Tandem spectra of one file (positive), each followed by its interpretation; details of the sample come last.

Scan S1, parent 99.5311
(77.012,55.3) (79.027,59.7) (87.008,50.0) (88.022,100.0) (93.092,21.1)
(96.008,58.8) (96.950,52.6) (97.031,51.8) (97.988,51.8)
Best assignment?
No confident formula. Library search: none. Eluted at 51 s.

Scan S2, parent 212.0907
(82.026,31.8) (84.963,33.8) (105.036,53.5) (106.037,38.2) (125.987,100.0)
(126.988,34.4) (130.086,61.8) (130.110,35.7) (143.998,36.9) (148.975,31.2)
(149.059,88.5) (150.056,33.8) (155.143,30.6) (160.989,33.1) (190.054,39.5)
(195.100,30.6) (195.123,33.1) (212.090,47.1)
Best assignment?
Ion formula probably C8H15NNaO4+. Another ion of the same compound would help confirm this. Some main peaks are unassigned, so the spectrum may be mixed. Eluted at 132 s.

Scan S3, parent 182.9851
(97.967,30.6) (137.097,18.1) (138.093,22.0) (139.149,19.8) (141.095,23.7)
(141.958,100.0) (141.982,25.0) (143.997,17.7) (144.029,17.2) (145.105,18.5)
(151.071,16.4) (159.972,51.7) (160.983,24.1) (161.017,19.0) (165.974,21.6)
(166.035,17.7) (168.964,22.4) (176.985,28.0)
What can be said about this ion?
No confident formula. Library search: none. Eluted at 200 s.

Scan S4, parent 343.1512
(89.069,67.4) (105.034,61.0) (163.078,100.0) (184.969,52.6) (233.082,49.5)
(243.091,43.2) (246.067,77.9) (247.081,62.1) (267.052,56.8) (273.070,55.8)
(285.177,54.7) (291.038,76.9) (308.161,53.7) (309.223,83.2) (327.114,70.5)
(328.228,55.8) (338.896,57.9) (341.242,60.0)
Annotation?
Ion formula probably C20H23O5+. A better scan would help confirm this. Some main peaks are unassigned, so the spectrum may be mixed. Eluted at 201 s.

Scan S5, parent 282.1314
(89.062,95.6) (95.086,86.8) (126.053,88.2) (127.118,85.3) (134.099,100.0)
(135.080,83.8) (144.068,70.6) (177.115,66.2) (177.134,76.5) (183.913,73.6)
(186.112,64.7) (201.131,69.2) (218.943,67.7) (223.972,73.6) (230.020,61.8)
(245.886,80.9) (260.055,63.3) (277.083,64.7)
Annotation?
By mass alone: 95.086 C7H11+. No confident formula. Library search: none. Eluted at 206 s.

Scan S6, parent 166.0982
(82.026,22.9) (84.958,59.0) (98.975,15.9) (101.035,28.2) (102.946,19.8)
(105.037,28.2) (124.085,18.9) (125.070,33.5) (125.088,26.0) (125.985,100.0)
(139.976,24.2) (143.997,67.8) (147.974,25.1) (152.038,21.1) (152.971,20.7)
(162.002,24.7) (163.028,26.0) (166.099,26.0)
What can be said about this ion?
Ion formula probably C8H12N3O+. A better scan would help confirm this. Some main peaks are unassigned, so the spectrum may be mixed. Eluted at 224 s.

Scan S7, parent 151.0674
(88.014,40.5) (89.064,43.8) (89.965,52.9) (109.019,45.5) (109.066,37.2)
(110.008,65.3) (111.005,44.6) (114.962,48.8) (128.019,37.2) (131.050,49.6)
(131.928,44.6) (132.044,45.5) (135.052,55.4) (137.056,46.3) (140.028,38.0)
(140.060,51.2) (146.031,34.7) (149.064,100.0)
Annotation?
No confident formula. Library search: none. Eluted at 243 s.

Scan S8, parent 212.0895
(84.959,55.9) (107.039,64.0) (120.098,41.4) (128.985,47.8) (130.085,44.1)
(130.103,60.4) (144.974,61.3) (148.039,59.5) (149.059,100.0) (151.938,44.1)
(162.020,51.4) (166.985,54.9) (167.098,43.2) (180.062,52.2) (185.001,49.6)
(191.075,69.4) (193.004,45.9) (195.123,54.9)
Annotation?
Ion formula probably C8H15NNaO4+. Another ion of the same compound would help confirm this. Some main peaks are unassigned, so the spectrum may be mixed. Eluted at 266 s.

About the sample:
Source: Homo sapiens
MS platform: maXis (Bruker Daltonics maXis series)
Preparation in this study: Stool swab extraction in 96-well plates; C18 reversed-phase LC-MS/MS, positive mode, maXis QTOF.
Study design: Human stool samples were profiled to compare high and low biomass swab and extraction approaches by LC-MS/MS. Runs include a dilution series of a stool sample and plate-based swab extractions.
Sample: material: human stool
Project: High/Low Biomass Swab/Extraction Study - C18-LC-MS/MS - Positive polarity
